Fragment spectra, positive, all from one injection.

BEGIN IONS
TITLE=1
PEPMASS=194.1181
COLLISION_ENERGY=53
70.065 100 C4H8N+
194.118 50 C11H16NO2+ precursor
167.118 37
98.060 29 C5H8NO+ loss of C6H8O
125.071 28
135.044 24 C8H7O2+ loss of C3H9N
107.049 23 C7H7O+ loss of C4H9NO
176.092 15
58.065 12 C3H8N+
80.050 9 C5H6N+
72.081 7 C4H10N+
84.081 6 C5H10N+
122.097 5 C8H12N+ loss of C3H4O2
135.092 5
68.050 5 C4H6N+
82.065 3
79.054 3
95.049 3
158.081 3
110.060 3
149.024 3
89.060 3
67.054 2
97.076 2
153.066 2
81.034 2
122.084 2
154.073 2
END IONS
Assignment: Ion formula probably C11H16NO2+. (p = 0.83) The spectrum may be mixed. RT 1184 s.

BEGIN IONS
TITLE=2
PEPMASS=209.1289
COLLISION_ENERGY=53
209.129 100 C11H17N2O2+ precursor
70.065 27 C4H8N+
84.081 25 C5H10N+
190.108 10
148.112 9 C10H14N+ loss of CH3NO2
125.071 8 C6H9N2O+ loss of C5H8O
107.061 5 C6H7N2+
165.103 4 C9H13N2O+ loss of C2H4O
58.065 4 C3H8N+
80.050 4 C5H6N+
135.093 3 C8H11N2+ loss of C3H6O2
191.119 3 C11H15N2O+ loss of H2O
121.076 3 C7H9N2+ loss of C4H8O2
179.118 3 C10H15N2O+ loss of CH2O
67.055 3 C5H7+
193.098 3 C10H13N2O2+ loss of CH4
94.065 3 C6H8N+
86.097 3 C5H12N+
147.092 3 C9H11N2+ loss of C2H6O2
133.076 3 C8H9N2+ loss of C3H8O2
82.065 3 C5H8N+
162.055 3
130.086 2 C6H12NO2+ loss of C5H5N
68.050 2 C4H6N+
120.081 2 C8H10N+ loss of C3H7NO2
149.060 2 C9H9O2+ loss of C2H8N2
163.123 2 C10H15N2+ loss of CH2O2
132.069 2
END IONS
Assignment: Ion formula probably C11H17N2O2+. (p = 0.85). RT 1185 s.

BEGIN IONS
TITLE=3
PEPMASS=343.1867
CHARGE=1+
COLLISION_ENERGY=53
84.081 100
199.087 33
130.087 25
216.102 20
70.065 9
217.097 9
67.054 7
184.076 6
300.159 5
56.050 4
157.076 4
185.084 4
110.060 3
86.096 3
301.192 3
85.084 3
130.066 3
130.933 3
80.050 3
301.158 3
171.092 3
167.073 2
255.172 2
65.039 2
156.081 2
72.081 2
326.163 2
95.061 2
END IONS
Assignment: Candidate ion formulas, none certain: C16H27N2O6+ (score 0.71, explains 66%). If C16H27N2O6+: fragments: 216.102 C13H14NO2+, 184.076 C12H10NO+, 130.087 C6H12NO2+, 84.081 C5H10N+, 70.065 C4H8N+, 67.054 C5H7+. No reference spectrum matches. RT 1186 s.

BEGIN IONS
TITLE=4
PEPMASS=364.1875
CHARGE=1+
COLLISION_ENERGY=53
84.081 100 C5H10N+
364.187 65 C18H26N3O5+ precursor
130.087 28 C6H12NO2+
235.108 23 C12H15N2O3+
70.065 15 C4H8N+
111.044 13 C6H7O2+
319.166 12 C17H23N2O4+ loss of CH3NO
217.098 11 C12H13N2O2+
89.042 8
56.050 7 C3H6N+
67.054 7 C5H7+
72.081 6 C4H10N+
85.084 5
83.049 5 C5H7O+
133.076 5 C8H9N2+
110.060 5 C6H8NO+
254.150 4 C12H20N3O3+
80.050 4 C5H6N+
234.077 4
122.060 3
81.034 3
82.065 3
347.180 3
65.039 3
109.076 3
145.076 3
320.200 3
275.141 3
END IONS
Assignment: Ion formula probably C18H26N3O5+. (p = 0.86). RT 1186 s.

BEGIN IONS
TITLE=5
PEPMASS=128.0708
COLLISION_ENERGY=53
82.065 100 C5H8N+ loss of CH2O2
128.071 53 C6H10NO2+ precursor
86.060 43 C4H8NO+ loss of C2H2O
72.081 29 C4H10N+ loss of C2O2
55.055 20 C4H7+ loss of C2H3NO2
100.076 16 C5H10NO+ loss of CO
74.060 14 C3H8NO+ loss of C3H2O
62.982 14
57.034 11 C3H5O+ loss of C3H5NO
83.068 7
83.060 7
70.065 5 C4H8N+ loss of C2H2O2
111.056 5
84.081 5 C5H10N+ loss of CO2
86.097 5
111.044 4
69.070 3
83.049 3
110.060 3
84.044 3
104.071 3
83.086 2
114.067 2
112.076 2
61.974 2
53.039 2
67.054 2
72.045 2
END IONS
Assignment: Ion C6H10NO2+, likely [M+H]+ of C6H9NO2; structure open. (p = 0.84) The spectrum may be mixed. RT 1188 s.
Ranked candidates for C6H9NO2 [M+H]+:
2,3,4,5-tetrahydropyridine-2-carboxylic acid, O=C(O)C1CCCC=N1: 7%
4-methyl-2,3-dihydro-1H-pyrrole-2-carboxylic acid, CC1=CNC(C(=O)O)C1: 4%
not listed: 89%

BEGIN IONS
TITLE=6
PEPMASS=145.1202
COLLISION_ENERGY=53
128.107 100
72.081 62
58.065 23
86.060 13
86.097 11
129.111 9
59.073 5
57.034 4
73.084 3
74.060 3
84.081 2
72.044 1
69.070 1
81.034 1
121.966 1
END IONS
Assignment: Small ions: 86.097 C5H12N+, 86.060 C4H8NO+, 72.081 C4H10N+. No confident formula. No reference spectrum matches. The spectrum may be mixed. RT 1188 s.

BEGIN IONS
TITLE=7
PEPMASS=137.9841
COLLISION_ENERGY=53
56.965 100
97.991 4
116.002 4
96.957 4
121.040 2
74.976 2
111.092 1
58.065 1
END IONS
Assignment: Reads as inorganic or metal-containing ion. (p = 0.80). RT 1188 s.

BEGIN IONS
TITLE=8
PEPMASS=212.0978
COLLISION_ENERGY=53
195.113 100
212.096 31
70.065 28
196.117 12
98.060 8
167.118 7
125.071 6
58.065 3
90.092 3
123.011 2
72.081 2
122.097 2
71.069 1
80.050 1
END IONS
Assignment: Small ions: 167.118 C9H15N2O+. No confident formula. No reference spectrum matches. The spectrum may be mixed. RT 1189 s.

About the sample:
Species named by the depositors: Mus musculus
Instrument: Thermo Q Exactive Orbitrap
This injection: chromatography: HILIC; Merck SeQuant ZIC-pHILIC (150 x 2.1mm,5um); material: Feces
Data set: Human to mouse microbiota transfer model demonstrates disease-modifying effects of the short-chain fatty acid biotherapy modified microbiota
